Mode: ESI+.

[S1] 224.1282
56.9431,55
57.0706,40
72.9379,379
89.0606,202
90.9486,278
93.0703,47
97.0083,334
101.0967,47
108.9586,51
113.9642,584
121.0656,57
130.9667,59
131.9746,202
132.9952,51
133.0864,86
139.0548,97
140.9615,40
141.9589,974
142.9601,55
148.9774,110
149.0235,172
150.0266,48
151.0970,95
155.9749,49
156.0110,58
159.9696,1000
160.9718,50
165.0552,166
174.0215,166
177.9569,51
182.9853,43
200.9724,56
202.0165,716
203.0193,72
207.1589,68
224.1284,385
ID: Ion formula probably C12H18NO3+. This spectrum alone may not be enough to confirm it. Some main peaks are unassigned, so the spectrum may be mixed. Elutes at 572 s. CE 30.

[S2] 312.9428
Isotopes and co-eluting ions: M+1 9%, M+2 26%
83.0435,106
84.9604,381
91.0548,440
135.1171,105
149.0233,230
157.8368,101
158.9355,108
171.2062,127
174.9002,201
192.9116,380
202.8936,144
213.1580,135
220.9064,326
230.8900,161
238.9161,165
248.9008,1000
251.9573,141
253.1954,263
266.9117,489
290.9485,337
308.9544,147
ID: Likely inorganic or metal-containing ion. Elutes at 583 s. CE 30.

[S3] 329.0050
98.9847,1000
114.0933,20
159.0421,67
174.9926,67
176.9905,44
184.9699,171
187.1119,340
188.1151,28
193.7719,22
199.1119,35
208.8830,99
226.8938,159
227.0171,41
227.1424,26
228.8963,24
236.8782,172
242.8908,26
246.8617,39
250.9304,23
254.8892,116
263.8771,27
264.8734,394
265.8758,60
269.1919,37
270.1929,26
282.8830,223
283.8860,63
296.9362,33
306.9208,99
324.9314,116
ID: Likely inorganic or metal-containing ion. The spectrum may be mixed. Elutes at 568 s. CE 30.

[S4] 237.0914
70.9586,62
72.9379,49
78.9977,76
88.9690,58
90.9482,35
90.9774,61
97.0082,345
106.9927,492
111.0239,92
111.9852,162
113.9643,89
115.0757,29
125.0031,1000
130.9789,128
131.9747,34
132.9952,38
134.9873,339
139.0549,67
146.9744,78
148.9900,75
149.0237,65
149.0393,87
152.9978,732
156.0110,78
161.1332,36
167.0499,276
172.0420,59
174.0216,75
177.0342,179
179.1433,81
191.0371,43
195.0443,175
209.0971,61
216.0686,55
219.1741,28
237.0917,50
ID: Formula: undetermined. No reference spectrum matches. The spectrum may be mixed. Elutes at 585 s. CE 30.

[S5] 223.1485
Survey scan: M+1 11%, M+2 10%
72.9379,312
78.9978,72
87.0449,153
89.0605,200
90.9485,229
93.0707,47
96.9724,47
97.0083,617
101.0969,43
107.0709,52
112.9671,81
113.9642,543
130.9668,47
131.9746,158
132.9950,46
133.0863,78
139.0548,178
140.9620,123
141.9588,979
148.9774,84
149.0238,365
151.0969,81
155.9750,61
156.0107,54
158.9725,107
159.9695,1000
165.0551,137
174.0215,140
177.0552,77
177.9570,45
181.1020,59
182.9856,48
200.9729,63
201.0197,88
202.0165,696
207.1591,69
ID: Formula: undetermined. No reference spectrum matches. Elutes at 572 s. CE 30.

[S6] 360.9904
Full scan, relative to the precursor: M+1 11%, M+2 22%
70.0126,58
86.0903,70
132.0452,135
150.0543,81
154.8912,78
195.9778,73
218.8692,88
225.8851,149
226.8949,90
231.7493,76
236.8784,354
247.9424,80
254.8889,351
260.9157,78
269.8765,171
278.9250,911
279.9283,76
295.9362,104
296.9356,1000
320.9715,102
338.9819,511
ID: Likely inorganic or metal-containing ion. Elutes at 568 s. CE 30.

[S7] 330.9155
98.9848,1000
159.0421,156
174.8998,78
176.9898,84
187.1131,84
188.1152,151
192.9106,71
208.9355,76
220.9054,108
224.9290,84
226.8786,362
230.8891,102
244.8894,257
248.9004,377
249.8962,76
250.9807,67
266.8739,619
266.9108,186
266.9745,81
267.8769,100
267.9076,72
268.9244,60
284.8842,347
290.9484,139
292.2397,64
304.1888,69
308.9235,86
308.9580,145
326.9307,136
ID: Likely inorganic or metal-containing ion. The spectrum may be mixed. Elutes at 568 s. CE 30.

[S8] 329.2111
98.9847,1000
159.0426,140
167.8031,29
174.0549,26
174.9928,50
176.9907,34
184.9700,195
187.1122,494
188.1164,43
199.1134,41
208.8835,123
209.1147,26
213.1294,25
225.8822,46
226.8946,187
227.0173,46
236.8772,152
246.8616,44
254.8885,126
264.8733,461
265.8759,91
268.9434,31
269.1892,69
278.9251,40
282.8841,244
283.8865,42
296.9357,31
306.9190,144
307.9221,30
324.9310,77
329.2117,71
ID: Ion formula probably C21H29O3+. A better scan would help confirm this. Some main peaks are unassigned, so the spectrum may be mixed. The spectrum may be mixed. Elutes at 570 s. CE 30.

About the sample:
Source given for the study: Reticulitermes speratus
MS platform: Q Exactive
Sample: tissue: Secondary queen midgut content; sex: female; organism: Reticulitermes speratus
